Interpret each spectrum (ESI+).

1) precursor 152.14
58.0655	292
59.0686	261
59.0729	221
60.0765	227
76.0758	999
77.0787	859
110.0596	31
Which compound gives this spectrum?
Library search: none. Formula: undetermined. Low-mass fragments fit 76.0758 C3H10NO+, 58.0655 C3H8N+. RT = 572 s

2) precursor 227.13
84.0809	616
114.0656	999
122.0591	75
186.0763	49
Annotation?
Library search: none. Formula: undetermined. Low-mass fragments fit 84.0809 C5H10N+. RT = 572 s

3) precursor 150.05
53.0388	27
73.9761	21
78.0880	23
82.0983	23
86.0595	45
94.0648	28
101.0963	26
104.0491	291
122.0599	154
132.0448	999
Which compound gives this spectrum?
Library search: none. Formula: undetermined. RT = 573 s

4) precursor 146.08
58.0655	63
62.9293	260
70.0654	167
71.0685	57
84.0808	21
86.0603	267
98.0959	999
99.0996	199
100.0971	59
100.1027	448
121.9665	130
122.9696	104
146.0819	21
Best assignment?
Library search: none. Formula: undetermined. Low-mass fragments fit 98.0959 C6H12N+, 86.0603 C4H8NO+, 70.0654 C4H8N+. RT = 573 s

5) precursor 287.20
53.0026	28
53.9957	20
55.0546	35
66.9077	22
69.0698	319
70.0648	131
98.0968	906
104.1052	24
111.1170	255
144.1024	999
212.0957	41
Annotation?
Possibly a dimer of the ion at 144.1024. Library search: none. Formula: undetermined. Low-mass fragments fit 111.1170 C8H15+, 98.0968 C6H12N+, 69.0698 C5H9+. RT = 573 s

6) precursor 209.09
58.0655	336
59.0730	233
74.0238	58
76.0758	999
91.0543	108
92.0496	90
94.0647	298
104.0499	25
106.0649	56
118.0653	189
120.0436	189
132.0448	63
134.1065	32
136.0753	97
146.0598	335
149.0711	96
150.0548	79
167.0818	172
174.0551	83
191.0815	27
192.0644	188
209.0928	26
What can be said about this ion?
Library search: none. Formula: undetermined. Low-mass fragments fit 94.0647 C6H8N+, 76.0758 C3H10NO+, 58.0655 C3H8N+. RT = 574 s

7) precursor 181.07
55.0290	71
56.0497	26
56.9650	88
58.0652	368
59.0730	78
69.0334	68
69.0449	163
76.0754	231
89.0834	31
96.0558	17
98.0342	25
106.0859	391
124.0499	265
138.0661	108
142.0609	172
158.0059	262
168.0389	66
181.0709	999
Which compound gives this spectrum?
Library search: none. Formula: undetermined. Low-mass fragments fit 142.0609 C5H8N3O2+, 76.0754 C3H10NO+, 58.0652 C3H8N+. RT = 575 s

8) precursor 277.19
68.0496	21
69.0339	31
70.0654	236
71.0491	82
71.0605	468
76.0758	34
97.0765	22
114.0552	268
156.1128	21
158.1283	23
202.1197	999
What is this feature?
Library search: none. Formula: undetermined. Low-mass fragments fit 114.0552 C5H8NO2+, 71.0605 C3H7N2+, 70.0654 C4H8N+. RT = 575 s

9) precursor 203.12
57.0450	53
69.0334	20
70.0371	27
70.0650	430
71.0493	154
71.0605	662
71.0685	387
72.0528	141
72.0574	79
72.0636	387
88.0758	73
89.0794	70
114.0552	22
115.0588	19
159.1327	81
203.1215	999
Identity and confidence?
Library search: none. Formula: undetermined. Low-mass fragments fit 71.0605 C3H7N2+, 71.0493 C4H7O+, 70.0650 C4H8N+. RT = 575 s

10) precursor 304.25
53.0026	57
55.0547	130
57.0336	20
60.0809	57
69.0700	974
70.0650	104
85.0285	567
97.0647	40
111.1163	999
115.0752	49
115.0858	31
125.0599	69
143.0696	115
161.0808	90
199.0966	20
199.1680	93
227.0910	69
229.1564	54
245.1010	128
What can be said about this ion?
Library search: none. Formula: undetermined. Low-mass fragments fit 111.1163 C8H15+, 85.0285 C4H5O2+, 69.0700 C5H9+. RT = 576 s

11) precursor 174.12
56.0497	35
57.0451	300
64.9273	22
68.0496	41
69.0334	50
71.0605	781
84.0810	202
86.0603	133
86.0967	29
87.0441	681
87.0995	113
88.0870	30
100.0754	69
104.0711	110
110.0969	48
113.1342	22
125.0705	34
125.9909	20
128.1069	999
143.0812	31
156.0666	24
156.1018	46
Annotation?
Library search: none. Formula: undetermined. RT = 576 s

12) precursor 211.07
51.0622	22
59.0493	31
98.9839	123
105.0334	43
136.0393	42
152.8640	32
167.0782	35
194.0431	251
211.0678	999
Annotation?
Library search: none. Formula: undetermined. Low-mass fragments fit 59.0493 C3H7O+. RT = 576 s

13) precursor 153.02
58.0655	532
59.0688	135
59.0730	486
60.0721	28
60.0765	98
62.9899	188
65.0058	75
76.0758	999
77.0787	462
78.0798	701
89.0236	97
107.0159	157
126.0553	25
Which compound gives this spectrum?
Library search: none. Formula: undetermined. Low-mass fragments fit 89.0236 C3H5O3+. RT = 577 s

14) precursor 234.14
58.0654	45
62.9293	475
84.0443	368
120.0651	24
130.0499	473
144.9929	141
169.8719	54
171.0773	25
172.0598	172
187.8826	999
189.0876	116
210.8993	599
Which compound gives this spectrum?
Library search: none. Formula: undetermined. RT = 577 s

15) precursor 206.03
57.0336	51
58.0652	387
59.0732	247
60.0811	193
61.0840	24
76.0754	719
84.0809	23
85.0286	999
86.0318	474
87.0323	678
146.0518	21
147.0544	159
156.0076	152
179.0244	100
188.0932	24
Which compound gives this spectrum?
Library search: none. Formula: undetermined. RT = 577 s

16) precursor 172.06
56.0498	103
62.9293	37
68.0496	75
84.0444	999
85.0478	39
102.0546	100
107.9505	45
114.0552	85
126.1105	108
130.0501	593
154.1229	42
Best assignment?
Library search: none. Formula: undetermined. Low-mass fragments fit 130.0501 C5H8NO3+, 84.0444 C4H6NO+, 56.0498 C3H6N+. RT = 577 s

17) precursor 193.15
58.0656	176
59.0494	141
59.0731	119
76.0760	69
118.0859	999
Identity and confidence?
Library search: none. Formula: undetermined. Low-mass fragments fit 58.0656 C3H8N+. RT = 578 s

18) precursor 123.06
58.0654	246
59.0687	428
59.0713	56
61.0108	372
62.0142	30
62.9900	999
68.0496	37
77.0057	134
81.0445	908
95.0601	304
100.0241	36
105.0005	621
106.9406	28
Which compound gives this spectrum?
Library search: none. Formula: undetermined. Low-mass fragments fit 58.0654 C3H8N+. RT = 578 s

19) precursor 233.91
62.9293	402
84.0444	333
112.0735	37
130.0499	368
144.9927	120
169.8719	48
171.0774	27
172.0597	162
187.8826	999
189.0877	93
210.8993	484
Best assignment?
Reads as inorganic or metal-containing ion. RT = 579 s

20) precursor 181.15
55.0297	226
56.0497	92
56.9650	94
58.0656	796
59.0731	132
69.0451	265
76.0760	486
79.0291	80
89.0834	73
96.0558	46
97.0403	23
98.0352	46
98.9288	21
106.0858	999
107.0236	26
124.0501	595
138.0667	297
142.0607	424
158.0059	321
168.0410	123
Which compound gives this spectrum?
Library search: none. Formula: undetermined. RT = 579 s

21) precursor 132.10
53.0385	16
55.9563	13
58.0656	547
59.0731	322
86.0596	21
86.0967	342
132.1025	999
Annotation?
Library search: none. Formula: undetermined. Low-mass fragments fit 58.0656 C3H8N+. RT = 580 s

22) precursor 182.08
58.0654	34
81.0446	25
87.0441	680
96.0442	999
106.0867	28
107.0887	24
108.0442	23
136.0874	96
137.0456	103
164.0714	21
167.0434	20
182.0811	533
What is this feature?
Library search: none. Formula: undetermined. Low-mass fragments fit 137.0456 C5H5N4O+, 96.0442 C5H6NO+, 87.0441 C4H7O2+. RT = 580 s

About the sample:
Organism: Homo sapiens
Instrument: Q Exactive
This injection: smoking: ExSmoker; method: pHILIC, Q Exactive, positive mode MS/MS; material: urine; extract: chloroform/methanol/water (1:3:1); clinical group: resistant hypertension patients
Study: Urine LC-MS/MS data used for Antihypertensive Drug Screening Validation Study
